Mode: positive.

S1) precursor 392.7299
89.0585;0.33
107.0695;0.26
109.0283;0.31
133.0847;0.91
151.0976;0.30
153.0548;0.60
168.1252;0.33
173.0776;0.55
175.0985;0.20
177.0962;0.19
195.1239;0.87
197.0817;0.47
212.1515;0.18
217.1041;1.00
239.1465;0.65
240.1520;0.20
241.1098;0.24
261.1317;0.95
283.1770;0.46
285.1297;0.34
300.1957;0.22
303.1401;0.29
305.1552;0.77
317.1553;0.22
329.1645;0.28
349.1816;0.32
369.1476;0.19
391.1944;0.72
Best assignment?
Low-mass fragments fit 107.0695 C4H11O3+, 89.0585 C4H9O2+. Possible markers: 89.0585 (polyethylene glycol unit). Retention 176 s.

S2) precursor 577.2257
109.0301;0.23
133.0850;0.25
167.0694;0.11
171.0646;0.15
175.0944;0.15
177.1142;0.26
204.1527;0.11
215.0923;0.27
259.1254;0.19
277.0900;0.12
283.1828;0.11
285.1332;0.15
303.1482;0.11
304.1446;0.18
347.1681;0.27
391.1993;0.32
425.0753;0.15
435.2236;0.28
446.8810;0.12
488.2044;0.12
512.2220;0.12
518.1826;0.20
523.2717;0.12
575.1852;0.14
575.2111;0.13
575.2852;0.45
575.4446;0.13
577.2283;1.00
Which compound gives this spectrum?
Best ion formula, uncertain: C27H38NaO12+. This ion alone may not settle the call. Confidence 0.71. Retention 184 s.
Assigned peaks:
  109.0301 C6H5O2+
  133.0850 C6H13O3+
  175.0944 C8H15O4+
  215.0923 C10H15O5+
  391.1993 C18H31O9+
  577.2283 C27H38NaO12+ precursor

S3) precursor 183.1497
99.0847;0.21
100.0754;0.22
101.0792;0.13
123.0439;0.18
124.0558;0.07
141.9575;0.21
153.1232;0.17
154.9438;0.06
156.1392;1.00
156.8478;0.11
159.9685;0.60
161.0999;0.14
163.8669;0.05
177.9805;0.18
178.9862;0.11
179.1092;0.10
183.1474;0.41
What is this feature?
Composition C10H19N2O+; not identified further. This scan alone may not settle the call. Retention 196 s.

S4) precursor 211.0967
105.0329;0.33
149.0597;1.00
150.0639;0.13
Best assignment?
Likely 2-(2-Hydroxyethoxy)ethyl benzoate, O=C(OCCOCCO)c1ccccc1 (C11H14O4, [M+H]+). Class: Benzene and substituted derivatives. Confidence 0.76. Retention 197 s.
Assigned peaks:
  105.0329 C7H5O+ benzoyl
  149.0597 C9H9O2+ (*CCOC(=O)c1ccccc1)
Possible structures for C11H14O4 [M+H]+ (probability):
  2-(2-Hydroxyethoxy)ethyl benzoate, O=C(OCCOCCO)c1ccccc1: 0.76
  something else: 0.24

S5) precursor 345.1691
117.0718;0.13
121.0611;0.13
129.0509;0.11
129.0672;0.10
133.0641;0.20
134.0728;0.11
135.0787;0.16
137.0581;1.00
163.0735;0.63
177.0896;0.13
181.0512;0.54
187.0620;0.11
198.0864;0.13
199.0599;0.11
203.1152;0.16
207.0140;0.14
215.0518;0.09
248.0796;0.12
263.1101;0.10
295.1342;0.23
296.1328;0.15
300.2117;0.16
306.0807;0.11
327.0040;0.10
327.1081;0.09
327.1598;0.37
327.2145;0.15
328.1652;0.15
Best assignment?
Ion C20H25O5+, likely [M+H]+ of C20H24O5; structure open. Confidence 0.83. Retention 180 s.
Assigned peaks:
  133.0641 C9H9O+
  135.0787 C9H11O+
  137.0581 C8H9O2+
  163.0735 C10H11O2+
  177.0896 C11H13O2+
  181.0512 C9H9O4+
  187.0620 C8H11O5+
  199.0599 C9H11O5+
  295.1342 C19H19O3+
  327.1598 C20H23O4+
Possible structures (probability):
  Secoisolariciresinol, COc1cc(CC(CO)C(CO)Cc2ccc(O)c(OC)c2)ccc1O as [M+H-H2O]+: 0.18
  3,4-Divanillyltetrahydrofuran, COc1cc(CC2COCC2Cc2ccc(O)c(OC)c2)ccc1O as [M+H]+: 0.10
  something else: 0.72

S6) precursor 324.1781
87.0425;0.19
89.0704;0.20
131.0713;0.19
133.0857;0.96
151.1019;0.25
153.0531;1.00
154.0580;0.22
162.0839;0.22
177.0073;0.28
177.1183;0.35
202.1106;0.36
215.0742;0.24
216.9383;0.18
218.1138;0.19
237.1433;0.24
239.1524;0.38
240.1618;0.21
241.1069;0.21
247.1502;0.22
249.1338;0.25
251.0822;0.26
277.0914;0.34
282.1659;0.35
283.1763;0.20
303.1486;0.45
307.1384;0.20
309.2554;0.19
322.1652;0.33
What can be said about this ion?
Losses from the precursor: C2H2O to 282.1659. Low-mass fragments fit 89.0704 C3H9N2O+, 87.0425 C4H7O2+. Retention 169 s.

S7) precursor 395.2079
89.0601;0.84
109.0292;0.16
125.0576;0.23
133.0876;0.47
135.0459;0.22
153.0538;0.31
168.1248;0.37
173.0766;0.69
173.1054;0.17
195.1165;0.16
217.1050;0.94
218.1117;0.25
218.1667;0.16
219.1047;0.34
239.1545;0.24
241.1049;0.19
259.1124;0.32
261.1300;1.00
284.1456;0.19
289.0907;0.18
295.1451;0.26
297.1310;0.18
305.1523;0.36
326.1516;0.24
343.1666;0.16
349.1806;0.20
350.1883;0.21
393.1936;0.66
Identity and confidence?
Best ion formula, uncertain: C19H32NaO7+. This ion alone may not settle the call. Confidence 0.59. Retention 180 s.
Assigned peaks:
  89.0601 C4H9O2+
  109.0292 C6H5O2+
  125.0576 C5H10NaO2+
  133.0876 C6H13O3+
  173.0766 C6H14NaO4+
  259.1124 C10H20NaO6+

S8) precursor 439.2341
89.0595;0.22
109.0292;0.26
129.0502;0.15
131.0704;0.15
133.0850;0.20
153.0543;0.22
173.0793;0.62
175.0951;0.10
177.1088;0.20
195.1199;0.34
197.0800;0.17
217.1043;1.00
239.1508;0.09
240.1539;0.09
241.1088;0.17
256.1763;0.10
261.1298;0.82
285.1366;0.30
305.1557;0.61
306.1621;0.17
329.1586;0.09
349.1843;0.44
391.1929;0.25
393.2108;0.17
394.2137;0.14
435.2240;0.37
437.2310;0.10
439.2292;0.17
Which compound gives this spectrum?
Losses from the precursor: CH3NO to 394.2137. Low-mass fragments fit 89.0595 C4H9O2+. Possible markers: 89.0595 (polyethylene glycol unit). Retention 185 s.

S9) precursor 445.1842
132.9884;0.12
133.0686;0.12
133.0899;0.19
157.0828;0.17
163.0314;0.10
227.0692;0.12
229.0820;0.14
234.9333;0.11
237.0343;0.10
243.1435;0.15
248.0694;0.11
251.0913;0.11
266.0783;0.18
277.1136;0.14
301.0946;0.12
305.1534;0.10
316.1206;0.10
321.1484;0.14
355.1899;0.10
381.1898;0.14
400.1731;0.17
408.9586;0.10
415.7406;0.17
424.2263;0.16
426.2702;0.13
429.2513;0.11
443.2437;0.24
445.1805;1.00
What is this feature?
Best ion formula, uncertain: C22H30NaO8+. This ion alone may not settle the call. Retention 189 s.

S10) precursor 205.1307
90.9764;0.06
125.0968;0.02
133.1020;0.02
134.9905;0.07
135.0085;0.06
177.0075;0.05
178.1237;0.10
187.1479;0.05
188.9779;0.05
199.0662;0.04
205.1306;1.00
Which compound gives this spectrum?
Composition C10H18N2NaO+; not identified further. This scan alone may not settle the call. Retention 196 s.

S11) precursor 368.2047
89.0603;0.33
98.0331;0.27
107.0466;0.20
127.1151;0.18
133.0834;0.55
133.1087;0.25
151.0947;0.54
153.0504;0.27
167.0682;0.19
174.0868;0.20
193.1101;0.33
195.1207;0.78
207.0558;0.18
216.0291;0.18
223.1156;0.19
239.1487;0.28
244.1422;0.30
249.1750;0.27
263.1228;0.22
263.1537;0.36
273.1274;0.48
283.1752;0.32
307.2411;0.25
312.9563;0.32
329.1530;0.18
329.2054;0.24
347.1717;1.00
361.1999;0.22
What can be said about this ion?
Low-mass fragments fit 98.0331 C3H4N3O+, 89.0603 C4H9O2+. Possible markers: 89.0603 (polyethylene glycol unit). Retention 176 s.

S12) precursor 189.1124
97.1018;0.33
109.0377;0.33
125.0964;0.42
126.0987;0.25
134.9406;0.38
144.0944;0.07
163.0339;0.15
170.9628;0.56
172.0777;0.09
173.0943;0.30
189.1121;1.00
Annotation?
Composition C9H17O4+; not identified further. This scan alone may not settle the call. Retention 188 s.

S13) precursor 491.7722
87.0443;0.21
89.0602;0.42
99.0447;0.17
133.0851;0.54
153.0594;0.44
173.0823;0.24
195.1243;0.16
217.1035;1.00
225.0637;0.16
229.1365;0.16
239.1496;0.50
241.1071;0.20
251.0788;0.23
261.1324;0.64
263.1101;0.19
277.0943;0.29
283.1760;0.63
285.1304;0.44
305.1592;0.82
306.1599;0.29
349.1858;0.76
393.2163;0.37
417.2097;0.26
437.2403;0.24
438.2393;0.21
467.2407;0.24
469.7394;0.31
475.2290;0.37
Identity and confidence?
Low-mass fragments fit 89.0602 C4H9O2+, 87.0443 C4H7O2+. Possible markers: 89.0602 (polyethylene glycol unit). Retention 191 s.

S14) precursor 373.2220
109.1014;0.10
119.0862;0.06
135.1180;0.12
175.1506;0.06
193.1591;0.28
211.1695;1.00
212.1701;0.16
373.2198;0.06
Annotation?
Tentatively CC1=C(CCC(C)OC2OC(CO)C(O)C(O)C2O)C(C)(C)CC(=O)C1 or a related isomer (C19H32O7, [M+H]+). Confidence 0.54. Retention 187 s.
Assigned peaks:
  109.1014 C8H13+
  119.0862 C9H11+
  135.1180 C10H15+
  193.1591 C13H21O+
  211.1695 C13H23O2+
Possible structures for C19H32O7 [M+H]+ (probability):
  CC1=C(CCC(C)OC2OC(CO)C(O)C(O)C2O)C(C)(C)CC(=O)C1: 0.54
  something else: 0.46

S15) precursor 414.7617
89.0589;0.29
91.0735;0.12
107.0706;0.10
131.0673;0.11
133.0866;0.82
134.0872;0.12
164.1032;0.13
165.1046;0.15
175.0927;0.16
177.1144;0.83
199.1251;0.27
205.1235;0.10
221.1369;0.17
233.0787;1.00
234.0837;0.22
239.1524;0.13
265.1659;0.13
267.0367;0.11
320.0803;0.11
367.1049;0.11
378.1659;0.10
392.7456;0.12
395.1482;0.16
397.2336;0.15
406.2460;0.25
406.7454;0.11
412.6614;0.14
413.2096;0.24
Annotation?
Low-mass fragments fit 91.0735 C4H11O2+, 89.0589 C4H9O2+. Possible markers: 89.0589 (polyethylene glycol unit). Retention 196 s.

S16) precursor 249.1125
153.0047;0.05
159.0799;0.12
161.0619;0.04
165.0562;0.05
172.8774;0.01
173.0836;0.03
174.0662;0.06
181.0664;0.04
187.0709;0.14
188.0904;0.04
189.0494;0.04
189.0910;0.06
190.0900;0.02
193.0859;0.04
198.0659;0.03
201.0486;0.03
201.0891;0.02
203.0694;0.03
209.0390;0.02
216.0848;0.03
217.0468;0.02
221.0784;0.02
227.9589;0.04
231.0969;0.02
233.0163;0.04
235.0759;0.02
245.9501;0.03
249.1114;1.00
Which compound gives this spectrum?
Best ion formula, uncertain: C14H17O4+. Retention 173 s.

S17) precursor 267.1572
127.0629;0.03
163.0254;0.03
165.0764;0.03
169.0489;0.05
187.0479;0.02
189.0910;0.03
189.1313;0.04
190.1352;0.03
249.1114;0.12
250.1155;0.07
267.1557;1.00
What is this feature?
Composition C13H24NaO4+; not identified further. This scan alone may not settle the call. Retention 177 s.

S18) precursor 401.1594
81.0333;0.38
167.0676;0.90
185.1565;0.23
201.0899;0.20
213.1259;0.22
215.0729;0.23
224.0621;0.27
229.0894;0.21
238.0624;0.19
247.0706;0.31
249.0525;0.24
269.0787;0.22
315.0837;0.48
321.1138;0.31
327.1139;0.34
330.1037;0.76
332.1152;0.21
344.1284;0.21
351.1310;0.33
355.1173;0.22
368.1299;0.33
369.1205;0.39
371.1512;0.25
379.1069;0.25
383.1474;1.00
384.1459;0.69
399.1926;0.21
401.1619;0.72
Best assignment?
Best ion formula, uncertain: C22H25O7+. This scan alone may not settle the call. Much of the strong signal is not assigned to this ion. Retention 186 s.

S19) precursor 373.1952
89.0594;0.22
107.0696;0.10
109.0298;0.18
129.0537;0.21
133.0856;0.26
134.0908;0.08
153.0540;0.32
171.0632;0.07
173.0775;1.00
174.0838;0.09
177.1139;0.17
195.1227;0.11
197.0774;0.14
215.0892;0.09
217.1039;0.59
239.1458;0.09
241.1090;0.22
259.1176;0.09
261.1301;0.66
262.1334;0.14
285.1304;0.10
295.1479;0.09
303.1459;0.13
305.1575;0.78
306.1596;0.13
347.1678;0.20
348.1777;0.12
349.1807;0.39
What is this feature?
Low-mass fragments fit 107.0696 C4H11O3+, 89.0594 C4H9O2+. Possible markers: 89.0594 (polyethylene glycol unit). Retention 170 s.

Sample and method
Organism: Homo sapiens
Mass spectrometer: maXis
Study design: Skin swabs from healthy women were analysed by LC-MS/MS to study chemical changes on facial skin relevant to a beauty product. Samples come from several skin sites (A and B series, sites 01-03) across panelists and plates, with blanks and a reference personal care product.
This injection: extract: ethanol-water 1:1; method: C18 reverse phase, ESI positive, maXis; material: facial skin swab; clinical group: healthy
Dataset: Shiseido skin samples
